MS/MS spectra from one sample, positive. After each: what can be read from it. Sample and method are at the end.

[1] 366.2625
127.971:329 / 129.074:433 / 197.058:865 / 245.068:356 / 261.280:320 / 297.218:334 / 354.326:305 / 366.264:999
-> Ion formula probably C21H36NO4+. A better scan would help confirm this. Retention 70.1 min.

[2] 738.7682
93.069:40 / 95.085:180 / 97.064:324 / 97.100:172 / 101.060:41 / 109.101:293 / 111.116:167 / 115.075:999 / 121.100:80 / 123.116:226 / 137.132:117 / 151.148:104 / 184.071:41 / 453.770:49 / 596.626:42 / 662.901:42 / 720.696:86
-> Candidate ion formulas, none certain: C48H100NO3+ (75% of fragment height). Assuming C48H100NO3+: fragment formulas: 151.148 C11H19+, 137.132 C10H17+, 123.116 C9H15+, 121.100 C9H13+, 115.075 C6H11O2+, 111.116 C8H15+, 109.101 C8H13+, 101.060 C5H9O2+, 97.100 C7H13+, 97.064 C6H9O+, 95.085 C7H11+, 93.069 C7H9+. Retention 70.2 min.

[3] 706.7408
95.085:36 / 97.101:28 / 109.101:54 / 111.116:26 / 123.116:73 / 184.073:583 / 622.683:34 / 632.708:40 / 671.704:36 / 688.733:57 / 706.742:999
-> By mass alone: 123.116 C9H15+, 109.101 C8H13+, 95.085 C7H11+. Retention 70.2 min.

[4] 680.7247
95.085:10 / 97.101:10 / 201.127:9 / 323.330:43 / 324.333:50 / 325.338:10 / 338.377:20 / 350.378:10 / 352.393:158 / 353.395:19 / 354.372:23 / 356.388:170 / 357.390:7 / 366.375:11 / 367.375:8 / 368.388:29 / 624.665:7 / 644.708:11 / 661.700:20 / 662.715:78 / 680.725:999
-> Precursor loses H2O to 662.715. By mass alone: 97.101 C7H13+, 95.085 C7H11+. Retention 70.3 min.

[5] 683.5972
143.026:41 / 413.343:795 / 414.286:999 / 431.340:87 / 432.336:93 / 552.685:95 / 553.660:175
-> Ion formula probably C42H83O4S+. A better scan would help confirm this. Some main peaks are unassigned, so the spectrum may be mixed. Retention 70.3 min.

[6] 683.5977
115.021:435 = C5H7OS+ / 132.138:43 / 143.016:999 = C6H7O2S+ / 161.026:68 = C6H9O3S+ / 201.127:70 = C14H17O+ / 552.606:338
-> C42H83O4S+; most likely C42H82O4S as [M+H]+. No structure assigned. Retention 70.4 min.
Candidates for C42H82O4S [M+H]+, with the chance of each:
  octadecyl 3-(3-octadecoxy-3-oxopropyl)sulfanylpropanoate, CCCCCCCCCCCCCCCCCCOC(=O)CCSCCC(=O)OCCCCCCCCCCCCCCCCCC (0.45)
  CC(C)CCCCCCCCCCCCCCCOC(=O)CCSCCC(=O)OCCCCCCCCCCCCCCCC(C)C (0.04)
  other (0.51)

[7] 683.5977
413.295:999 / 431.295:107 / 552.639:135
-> Ion formula probably C42H83O4S+. A better scan would help confirm this. Some main peaks are unassigned, so the spectrum may be mixed. Retention 70.4 min.

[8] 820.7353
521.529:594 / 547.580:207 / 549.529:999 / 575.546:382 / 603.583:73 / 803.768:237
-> Composition C51H98NO6+; not identified further. A better scan would help confirm this. Retention 70.5 min.

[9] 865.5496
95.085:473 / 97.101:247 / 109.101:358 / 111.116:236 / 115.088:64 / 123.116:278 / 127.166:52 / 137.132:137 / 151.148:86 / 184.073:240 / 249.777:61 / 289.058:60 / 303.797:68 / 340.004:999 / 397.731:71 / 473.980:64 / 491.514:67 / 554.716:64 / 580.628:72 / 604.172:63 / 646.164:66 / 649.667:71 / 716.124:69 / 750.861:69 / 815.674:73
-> By mass alone: 151.148 C11H19+, 137.132 C10H17+, 123.116 C9H15+, 111.116 C8H15+, 109.101 C8H13+, 97.101 C7H13+, 95.085 C7H11+. Retention 70.6 min.

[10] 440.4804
282.315:117 = C19H40N+ / 300.325:882 = C19H42NO+ / 310.346:66 = C21H44N+ / 328.356:822 = C21H46NO+ / 338.377:313 = C23H48N+ / 356.388:999 = C23H50NO+ loss of C6H12 / 384.419:107 = C25H54NO+ loss of C4H8
-> Ion formula probably C29H62NO+. The call may need more than this one scan. Retention 70.6 min.

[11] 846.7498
547.567:635 / 549.555:179 / 573.630:101 = C41H81+ / 575.598:999 / 601.606:121 / 603.631:53 / 829.834:330
-> Composition C53H100NO6+; not identified further. Class: Glycerolipids. A better scan would help confirm this. Retention 70.6 min.

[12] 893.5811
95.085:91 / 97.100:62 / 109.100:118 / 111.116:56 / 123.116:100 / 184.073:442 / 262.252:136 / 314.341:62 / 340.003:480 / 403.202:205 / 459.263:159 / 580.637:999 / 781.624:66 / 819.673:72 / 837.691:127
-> By mass alone: 123.116 C9H15+, 111.116 C8H15+, 109.100 C8H13+, 97.100 C7H13+, 95.085 C7H11+. Retention 70.8 min.

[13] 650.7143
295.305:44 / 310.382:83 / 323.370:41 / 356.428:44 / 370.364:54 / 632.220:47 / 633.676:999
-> Ion formula probably C44H92NO+. A better scan would help confirm this. Retention 71.0 min.

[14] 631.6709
95.085:160 = C7H11+ / 97.101:157 = C7H13+ / 99.080:73 = C6H11O+ / 109.101:279 = C8H13+ / 111.116:157 = C8H15+ / 121.101:25 = C9H13+ / 123.116:290 = C9H15+ / 125.132:78 = C9H17+ / 135.116:26 = C10H15+ / 137.132:178 = C10H17+ / 141.127:51 = C9H17O+ / 151.148:219 = C11H19+ / 155.143:24 = C10H19O+ / 165.163:106 = C12H21+ / 169.158:48 = C11H21O+ / 179.179:38 = C13H23+ / 183.174:30 = C12H23O+ / 193.195:61 = C14H25+ / 207.210:28 = C15H27+ / 211.205:43 = C14H27O+ / 253.252:43 = C17H33O+ / 264.268:35 / 267.267:27 = C18H35O+ / 281.283:23 = C19H37O+ / 295.297:34 = C20H39O+ / 309.314:38 = C21H41O+ / 337.346:46 = C23H45O+ / 351.362:23 = C24H47O+ / 379.391:44 = C26H51O+ / 390.408:24 / 393.406:33 = C27H53O+ / 421.439:32 = C29H57O+ / 463.484:27 = C32H63O+ / 505.531:35 = C35H69O+ / 613.670:44 / 631.675:999 = precursor
-> Ion formula probably C44H87O+. Retention 71.1 min.

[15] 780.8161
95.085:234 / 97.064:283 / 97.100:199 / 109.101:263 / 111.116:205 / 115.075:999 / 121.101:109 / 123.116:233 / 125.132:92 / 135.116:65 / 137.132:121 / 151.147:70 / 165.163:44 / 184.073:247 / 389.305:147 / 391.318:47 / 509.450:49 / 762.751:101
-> By mass alone: 151.147 C11H19+, 137.132 C10H17+, 135.116 C10H15+, 125.132 C9H17+, 123.116 C9H15+, 121.101 C9H13+, 111.116 C8H15+, 109.101 C8H13+, 97.100 C7H13+, 95.085 C7H11+. Retention 71.2 min.

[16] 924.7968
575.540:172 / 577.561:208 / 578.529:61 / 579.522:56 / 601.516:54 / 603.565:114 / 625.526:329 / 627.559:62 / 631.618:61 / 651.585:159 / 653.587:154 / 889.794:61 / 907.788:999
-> Composition C59H106NO6+; not identified further. Retention 71.2 min.

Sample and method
Source: Homo sapiens
Acquired on: LTQ Orbitrap Velos
Study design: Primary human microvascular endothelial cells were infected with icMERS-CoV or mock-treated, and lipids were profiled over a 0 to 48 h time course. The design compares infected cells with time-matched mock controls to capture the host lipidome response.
Sample: treatment: icMERS-CoV infection; extract: MPLEx chloroform phase (lipids); time: 0 h; material: primary human microvascular endothelial cells; method: lipidomics, positive mode, HSS T3 column, LTQ Orbitrap Velos
Project: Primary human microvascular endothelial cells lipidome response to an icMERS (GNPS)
